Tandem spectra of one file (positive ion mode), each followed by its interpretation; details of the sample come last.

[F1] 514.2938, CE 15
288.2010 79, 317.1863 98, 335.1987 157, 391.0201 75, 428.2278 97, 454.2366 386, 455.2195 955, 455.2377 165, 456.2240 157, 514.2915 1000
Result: Losses from the precursor: C3H9N to 455.2195. Tentative formulas, best first: C26H45NO7P+ (score 0.19, explains 89%). Observed at 16.3 min.

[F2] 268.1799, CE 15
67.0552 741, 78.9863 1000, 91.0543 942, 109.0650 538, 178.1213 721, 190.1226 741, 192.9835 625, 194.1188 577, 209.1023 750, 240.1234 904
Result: By mass alone: 67.0552 C5H7+. Observed at 16.4 min.

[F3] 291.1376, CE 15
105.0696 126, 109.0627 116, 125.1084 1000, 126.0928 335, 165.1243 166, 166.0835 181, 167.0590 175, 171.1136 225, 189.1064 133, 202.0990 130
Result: By mass alone: 125.1084 C7H13N2+. Observed at 16.4 min.

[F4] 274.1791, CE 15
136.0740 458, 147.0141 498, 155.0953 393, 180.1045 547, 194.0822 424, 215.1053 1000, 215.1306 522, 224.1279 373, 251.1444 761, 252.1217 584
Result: Losses from the precursor: C3H9N to 215.1053. Observed at 16.4 min.

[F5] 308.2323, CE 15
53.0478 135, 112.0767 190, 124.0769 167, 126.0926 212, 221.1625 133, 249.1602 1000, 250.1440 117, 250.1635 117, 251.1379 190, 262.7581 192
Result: Losses from the precursor: C3H9N to 249.1602. By mass alone: 126.0926 C7H12NO+, 124.0769 C7H10NO+. Tentative formulas, best first: C17H30N3O2+ (score 0.15, explains 39%). The spectrum may be mixed. Observed at 16.4 min.

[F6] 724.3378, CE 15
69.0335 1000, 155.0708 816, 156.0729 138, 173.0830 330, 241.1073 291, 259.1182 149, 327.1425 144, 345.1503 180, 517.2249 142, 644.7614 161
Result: Tentative formulas, best first: C32H54NO17+ (score 0.55, explains 80%). The first would be C32H50O17 as [M+NH4]+. Assuming C32H54NO17+: fragments: 241.1073 C12H17O5+, 155.0708 C8H11O3+, 69.0335 C4H5O+. Observed at 16.5 min.

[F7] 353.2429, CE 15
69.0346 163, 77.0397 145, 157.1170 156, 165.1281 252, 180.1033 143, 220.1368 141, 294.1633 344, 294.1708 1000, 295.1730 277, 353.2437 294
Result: Losses from the precursor: C3H9N to 294.1708. Observed at 16.6 min.

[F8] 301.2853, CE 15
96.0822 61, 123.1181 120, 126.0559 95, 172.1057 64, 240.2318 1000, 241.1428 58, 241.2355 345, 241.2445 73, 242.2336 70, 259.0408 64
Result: Fragments: 240.2318 C15H30NO+, 123.1181 C9H15+, 96.0822 C6H10N+. Best ion formula, uncertain: C17H37N2O2+. Observed at 16.7 min.
Possible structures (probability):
- lauramidopropyl dimethylamine oxide, CCCCCCCCCCCC(=O)NCCC[N+](C)(C)[O-] as [M+H]+ (38%)
- N-[3-(2-hydroxyethylamino)propyl]dodecanamide, CCCCCCCCCCCC(=O)NCCCNCCO as [M+H]+ (5%)
- N-[3-(1-hydroxyethylamino)propyl]dodecanamide, CCCCCCCCCCCC(=O)NCCCNC(C)O as [M+H]+ (5%)
- 3-(dodecanoylamino)propyl-hydroxy-dimethylazanium, CCCCCCCCCCCC(=O)NCCC[N+](C)(C)O as [M]+ (4%)
- none of these (48%)

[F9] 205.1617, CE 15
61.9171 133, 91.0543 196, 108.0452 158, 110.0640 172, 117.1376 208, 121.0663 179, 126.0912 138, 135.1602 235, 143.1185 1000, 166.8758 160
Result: Unassigned. Observed at 16.8 min.

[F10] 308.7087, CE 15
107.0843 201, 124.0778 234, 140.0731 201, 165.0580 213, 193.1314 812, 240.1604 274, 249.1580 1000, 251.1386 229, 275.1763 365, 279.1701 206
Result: Unknown. The spectrum may be mixed. Observed at 16.8 min.

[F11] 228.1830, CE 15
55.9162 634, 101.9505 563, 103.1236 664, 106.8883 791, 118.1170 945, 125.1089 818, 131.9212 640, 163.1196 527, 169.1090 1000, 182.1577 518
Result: Losses from the precursor: C3H9N to 169.1090. By mass alone: 103.1236 C5H15N2+. Observed at 16.8 min.

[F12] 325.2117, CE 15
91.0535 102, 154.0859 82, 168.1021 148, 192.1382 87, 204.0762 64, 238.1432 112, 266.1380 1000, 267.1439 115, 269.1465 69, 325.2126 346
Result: Losses from the precursor: C3H9N to 266.1380. Tentative formulas, best first: C17H29N2O4+ (score 0.36, explains 66%). Observed at 16.8 min.

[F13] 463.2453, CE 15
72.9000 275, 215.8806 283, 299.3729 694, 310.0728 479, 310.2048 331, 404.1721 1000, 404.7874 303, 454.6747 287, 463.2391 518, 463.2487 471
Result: Losses from the precursor: C3H9N to 404.1721. Observed at 16.9 min.

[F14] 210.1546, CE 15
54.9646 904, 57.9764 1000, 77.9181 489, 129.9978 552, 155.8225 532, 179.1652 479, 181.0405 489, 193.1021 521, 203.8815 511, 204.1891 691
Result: Unknown. Observed at 16.9 min.

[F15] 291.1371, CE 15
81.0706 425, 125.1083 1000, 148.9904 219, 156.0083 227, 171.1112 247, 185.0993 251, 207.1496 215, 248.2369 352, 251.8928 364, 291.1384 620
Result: By mass alone: 125.1083 C7H13N2+, 81.0706 C6H9+. Observed at 16.9 min.

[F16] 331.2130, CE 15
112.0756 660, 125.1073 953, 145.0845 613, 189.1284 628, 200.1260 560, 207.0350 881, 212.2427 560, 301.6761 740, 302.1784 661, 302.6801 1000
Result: No annotation. Observed at 17.0 min.

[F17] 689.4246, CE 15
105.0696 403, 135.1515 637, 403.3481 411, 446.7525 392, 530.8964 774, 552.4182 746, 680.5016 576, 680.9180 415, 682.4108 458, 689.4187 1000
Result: Likely multiply charged ion. Another ion of the same compound would help confirm this. Observed at 17.1 min.

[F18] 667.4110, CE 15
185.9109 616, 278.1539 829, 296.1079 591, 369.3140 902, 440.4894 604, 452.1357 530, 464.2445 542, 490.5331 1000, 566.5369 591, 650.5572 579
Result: Likely multiply charged ion. Another ion of the same compound would help confirm this. Observed at 17.1 min.

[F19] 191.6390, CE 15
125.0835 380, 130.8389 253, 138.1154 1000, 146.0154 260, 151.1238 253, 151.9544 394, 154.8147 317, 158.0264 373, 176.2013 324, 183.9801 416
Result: Not annotated. Observed at 17.1 min.

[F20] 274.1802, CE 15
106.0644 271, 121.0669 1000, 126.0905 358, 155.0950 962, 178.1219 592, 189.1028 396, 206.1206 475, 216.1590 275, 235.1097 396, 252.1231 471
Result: Unknown. Observed at 17.1 min.

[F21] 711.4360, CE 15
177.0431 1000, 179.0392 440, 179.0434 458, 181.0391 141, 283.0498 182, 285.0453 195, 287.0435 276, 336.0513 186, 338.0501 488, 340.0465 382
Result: Likely multiply charged ion. Another ion of the same compound would help confirm this. The spectrum may be mixed. Observed at 17.2 min.

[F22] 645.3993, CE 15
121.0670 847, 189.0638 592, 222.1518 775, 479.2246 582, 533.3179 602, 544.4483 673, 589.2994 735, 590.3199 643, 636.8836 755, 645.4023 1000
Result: Likely multiply charged ion. Another ion of the same compound would help confirm this. Observed at 17.2 min.

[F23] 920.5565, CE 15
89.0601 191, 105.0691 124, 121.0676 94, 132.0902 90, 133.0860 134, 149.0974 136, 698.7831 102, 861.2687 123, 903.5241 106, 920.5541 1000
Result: Losses from the precursor: NH3 to 903.5241. By mass alone: 89.0601 C4H9O2+. Commonly read as 89.0601 (polyethylene glycol unit), though other structures fit. Observed at 17.2 min.

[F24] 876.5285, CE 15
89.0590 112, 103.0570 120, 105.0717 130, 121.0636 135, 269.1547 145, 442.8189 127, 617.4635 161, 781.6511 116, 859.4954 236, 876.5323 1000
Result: Losses from the precursor: NH3 to 859.4954. By mass alone: 89.0590 C4H9O2+. Commonly read as 89.0590 (polyethylene glycol unit), though other structures fit. Observed at 17.3 min.

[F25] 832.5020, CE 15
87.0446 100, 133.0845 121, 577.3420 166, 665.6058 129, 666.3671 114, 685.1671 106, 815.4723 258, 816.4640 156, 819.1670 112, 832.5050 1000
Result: Losses from the precursor: NH3 to 815.4723. By mass alone: 87.0446 C4H7O2+. Observed at 17.3 min.

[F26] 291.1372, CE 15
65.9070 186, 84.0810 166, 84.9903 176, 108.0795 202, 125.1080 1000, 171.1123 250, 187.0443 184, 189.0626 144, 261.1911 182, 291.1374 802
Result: By mass alone: 125.1080 C7H13N2+, 84.0810 C5H10N+. Commonly read as 84.0810 (lysine or pipecolate immonium), though other structures fit. Tentative formulas, best first: C12H23N2O4S+ (score 0.09, explains 59%). Observed at 17.3 min.

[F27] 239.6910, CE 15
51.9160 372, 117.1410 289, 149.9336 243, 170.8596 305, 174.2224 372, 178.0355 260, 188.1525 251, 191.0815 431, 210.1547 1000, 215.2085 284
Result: No annotation. Observed at 17.4 min.

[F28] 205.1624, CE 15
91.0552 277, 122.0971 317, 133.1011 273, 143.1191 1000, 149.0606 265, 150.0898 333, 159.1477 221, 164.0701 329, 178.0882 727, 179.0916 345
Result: Likely multiply charged ion. Another ion of the same compound would help confirm this. Observed at 17.5 min.

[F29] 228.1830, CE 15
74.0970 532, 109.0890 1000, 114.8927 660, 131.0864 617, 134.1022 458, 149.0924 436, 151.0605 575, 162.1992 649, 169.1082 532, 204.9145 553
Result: Losses from the precursor: C3H9N to 169.1082. Observed at 17.5 min.

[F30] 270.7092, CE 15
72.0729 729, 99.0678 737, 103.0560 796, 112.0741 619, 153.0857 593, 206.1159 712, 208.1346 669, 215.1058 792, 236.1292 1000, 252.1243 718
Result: Likely multiply charged ion. Another ion of the same compound would help confirm this. Observed at 17.5 min.

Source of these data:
Mass spectrometer: Waters SYNAPT G2-S
